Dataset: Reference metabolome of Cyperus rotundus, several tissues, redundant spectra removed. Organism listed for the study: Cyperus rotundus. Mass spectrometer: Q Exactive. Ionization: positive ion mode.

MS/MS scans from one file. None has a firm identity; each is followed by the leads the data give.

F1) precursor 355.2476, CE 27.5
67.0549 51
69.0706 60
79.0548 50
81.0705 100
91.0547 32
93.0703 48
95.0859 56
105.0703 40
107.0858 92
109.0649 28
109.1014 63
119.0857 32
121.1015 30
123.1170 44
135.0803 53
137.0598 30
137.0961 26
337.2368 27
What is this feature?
Neutral losses: H2O to 337.2368. Low-mass fragments fit 137.0961 C9H13O+, 137.0598 C8H9O2+, 135.0803 C9H11O+, 123.1170 C9H15+, 121.1015 C9H13+, 119.0857 C9H11+, 109.1014 C8H13+, 109.0649 C7H9O+, 107.0858 C8H11+, 105.0703 C8H9+, 95.0859 C7H11+, 93.0703 C7H9+, 91.0547 C7H7+, 79.0548 C6H7+. Possible markers: 91.0547 (benzyl or tropylium).

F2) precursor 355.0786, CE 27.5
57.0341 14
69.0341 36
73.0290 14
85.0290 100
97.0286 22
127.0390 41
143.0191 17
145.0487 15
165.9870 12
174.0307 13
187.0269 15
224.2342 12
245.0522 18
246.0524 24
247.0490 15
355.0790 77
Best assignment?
Low-mass fragments fit 127.0390 C6H7O3+, 97.0286 C5H5O2+, 85.0290 C4H5O2+.

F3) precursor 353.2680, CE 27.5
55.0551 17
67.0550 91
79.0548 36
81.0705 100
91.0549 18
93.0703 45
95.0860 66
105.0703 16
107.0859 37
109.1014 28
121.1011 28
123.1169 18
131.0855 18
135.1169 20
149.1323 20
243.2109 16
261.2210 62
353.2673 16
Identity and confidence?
A weak lead: MG 18:3, C21H36O4, [M+H]+.
Peak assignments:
353.2673 = precursor
261.2210 = C18H29O+
243.2109 = C18H27+
149.1323 = C11H17+
135.1169 = C10H15+
131.0855 = C10H11+
123.1169 = C9H15+
121.1011 = C9H13+
109.1014 = C8H13+
107.0859 = C8H11+
105.0703 = C8H9+
95.0860 = C7H11+
93.0703 = C7H9+
91.0549 = C7H7+
81.0705 = C6H9+
79.0548 = C6H7+
67.0550 = C5H7+
55.0551 = C4H7+

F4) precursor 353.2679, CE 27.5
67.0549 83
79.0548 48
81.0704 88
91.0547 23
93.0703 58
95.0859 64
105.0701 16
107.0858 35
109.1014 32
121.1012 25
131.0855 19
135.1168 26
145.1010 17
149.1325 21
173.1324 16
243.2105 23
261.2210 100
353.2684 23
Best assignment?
A weak lead: MG 18:3, C21H36O4, [M+H]+.
Peak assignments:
353.2684 = precursor
261.2210 = C18H29O+
243.2105 = C18H27+
173.1324 = C13H17+
149.1325 = C11H17+
145.1010 = C11H13+
135.1168 = C10H15+
131.0855 = C10H11+
121.1012 = C9H13+
109.1014 = C8H13+
107.0858 = C8H11+
105.0701 = C8H9+
95.0859 = C7H11+
93.0703 = C7H9+
91.0547 = C7H7+
81.0704 = C6H9+
79.0548 = C6H7+
67.0549 = C5H7+

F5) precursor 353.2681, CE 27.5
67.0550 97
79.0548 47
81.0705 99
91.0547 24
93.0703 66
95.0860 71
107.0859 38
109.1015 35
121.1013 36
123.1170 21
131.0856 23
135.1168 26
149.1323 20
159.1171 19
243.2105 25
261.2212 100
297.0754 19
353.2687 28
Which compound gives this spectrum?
A weak lead: MG 18:3, C21H36O4, [M+H]+.
Peak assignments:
353.2687 = precursor
261.2212 = C18H29O+
243.2105 = C18H27+
159.1171 = C12H15+
149.1323 = C11H17+
135.1168 = C10H15+
131.0856 = C10H11+
123.1170 = C9H15+
121.1013 = C9H13+
109.1015 = C8H13+
107.0859 = C8H11+
95.0860 = C7H11+
93.0703 = C7H9+
91.0547 = C7H7+
81.0705 = C6H9+
79.0548 = C6H7+
67.0550 = C5H7+

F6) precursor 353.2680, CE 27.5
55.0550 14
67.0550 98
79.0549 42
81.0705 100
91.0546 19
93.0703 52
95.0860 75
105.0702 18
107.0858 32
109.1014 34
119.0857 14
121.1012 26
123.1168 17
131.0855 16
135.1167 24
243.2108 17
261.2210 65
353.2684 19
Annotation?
A weak lead: MG 18:3, C21H36O4, [M+H]+.
Peak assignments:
353.2684 = precursor
261.2210 = C18H29O+
243.2108 = C18H27+
135.1167 = C10H15+
131.0855 = C10H11+
123.1168 = C9H15+
121.1012 = C9H13+
119.0857 = C9H11+
109.1014 = C8H13+
107.0858 = C8H11+
105.0702 = C8H9+
95.0860 = C7H11+
93.0703 = C7H9+
91.0546 = C7H7+
81.0705 = C6H9+
79.0549 = C6H7+
67.0550 = C5H7+
55.0550 = C4H7+

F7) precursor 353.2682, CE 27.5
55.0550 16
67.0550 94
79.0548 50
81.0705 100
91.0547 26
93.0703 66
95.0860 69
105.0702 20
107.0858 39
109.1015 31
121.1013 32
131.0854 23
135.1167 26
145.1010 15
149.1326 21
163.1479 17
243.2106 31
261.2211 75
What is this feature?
A weak lead: MG 18:3, C21H36O4, [M+H]+.
Peak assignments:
261.2211 = C18H29O+
243.2106 = C18H27+
163.1479 = C12H19+
149.1326 = C11H17+
145.1010 = C11H13+
135.1167 = C10H15+
131.0854 = C10H11+
121.1013 = C9H13+
109.1015 = C8H13+
107.0858 = C8H11+
105.0702 = C8H9+
95.0860 = C7H11+
93.0703 = C7H9+
91.0547 = C7H7+
81.0705 = C6H9+
79.0548 = C6H7+
67.0550 = C5H7+
55.0550 = C4H7+

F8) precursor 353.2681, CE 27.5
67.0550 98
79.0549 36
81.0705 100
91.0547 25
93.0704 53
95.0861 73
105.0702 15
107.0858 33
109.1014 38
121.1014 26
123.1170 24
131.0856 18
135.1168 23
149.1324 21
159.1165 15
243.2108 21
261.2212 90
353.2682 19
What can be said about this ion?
A weak lead: MG 18:3, C21H36O4, [M+H]+.
Peak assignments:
353.2682 = precursor
261.2212 = C18H29O+
243.2108 = C18H27+
159.1165 = C12H15+
149.1324 = C11H17+
135.1168 = C10H15+
131.0856 = C10H11+
123.1170 = C9H15+
121.1014 = C9H13+
109.1014 = C8H13+
107.0858 = C8H11+
105.0702 = C8H9+
95.0861 = C7H11+
93.0704 = C7H9+
91.0547 = C7H7+
81.0705 = C6H9+
79.0549 = C6H7+
67.0550 = C5H7+
